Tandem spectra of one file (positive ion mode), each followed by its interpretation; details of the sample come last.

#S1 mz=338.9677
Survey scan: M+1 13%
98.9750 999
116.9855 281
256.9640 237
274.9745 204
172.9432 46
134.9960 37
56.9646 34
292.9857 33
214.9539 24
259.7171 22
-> Likely inorganic or metal-containing ion. (p = 0.80). RT = 11.7 min CE 35.

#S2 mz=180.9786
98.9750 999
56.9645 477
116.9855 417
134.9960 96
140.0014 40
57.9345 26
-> Likely inorganic or metal-containing ion. (p = 0.80) The spectrum may be mixed. RT = 11.7 min CE 35.

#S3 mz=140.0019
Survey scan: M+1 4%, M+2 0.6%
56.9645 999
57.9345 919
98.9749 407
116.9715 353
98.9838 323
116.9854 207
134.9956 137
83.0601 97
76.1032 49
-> Likely inorganic or metal-containing ion. (p = 0.80). RT = 11.7 min CE 35.

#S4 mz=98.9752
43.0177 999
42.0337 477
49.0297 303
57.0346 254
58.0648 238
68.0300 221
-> No confident formula. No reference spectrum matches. RT = 11.7 min CE 35.

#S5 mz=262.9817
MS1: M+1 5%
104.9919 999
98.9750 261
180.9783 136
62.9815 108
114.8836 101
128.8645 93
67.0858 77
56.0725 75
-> Likely inorganic or metal-containing ion. This scan alone may not settle the call. (p = 0.78). RT = 11.7 min CE 35.

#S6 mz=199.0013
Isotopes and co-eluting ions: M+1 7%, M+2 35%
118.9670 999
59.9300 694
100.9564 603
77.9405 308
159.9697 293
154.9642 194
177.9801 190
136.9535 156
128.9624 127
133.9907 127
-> Likely inorganic or metal-containing ion. (p = 0.80). RT = 11.7 min CE 35.

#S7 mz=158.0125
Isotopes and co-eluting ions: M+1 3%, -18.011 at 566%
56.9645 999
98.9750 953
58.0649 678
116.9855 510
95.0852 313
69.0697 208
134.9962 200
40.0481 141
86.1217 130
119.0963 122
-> Likely inorganic or metal-containing ion. (p = 0.80). RT = 11.7 min CE 35.

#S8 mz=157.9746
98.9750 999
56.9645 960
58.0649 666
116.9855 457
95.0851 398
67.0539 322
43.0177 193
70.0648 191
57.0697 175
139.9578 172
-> Likely inorganic or metal-containing ion. (p = 0.80) The spectrum may be mixed. RT = 11.7 min CE 35.

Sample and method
Species: Homo sapiens
Mass spectrometer: Thermo Orbitrap Fusion Lumos Tribrid
Study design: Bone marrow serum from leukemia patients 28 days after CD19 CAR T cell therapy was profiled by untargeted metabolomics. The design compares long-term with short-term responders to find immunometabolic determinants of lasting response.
Sample: time: day 28 after CAR T infusion; method: HILIC positive; treatment: CD19 CAR T cell therapy; clinical group: leukemia, short-term responder to CD19 CAR T therapy; material: bone marrow serum
Study: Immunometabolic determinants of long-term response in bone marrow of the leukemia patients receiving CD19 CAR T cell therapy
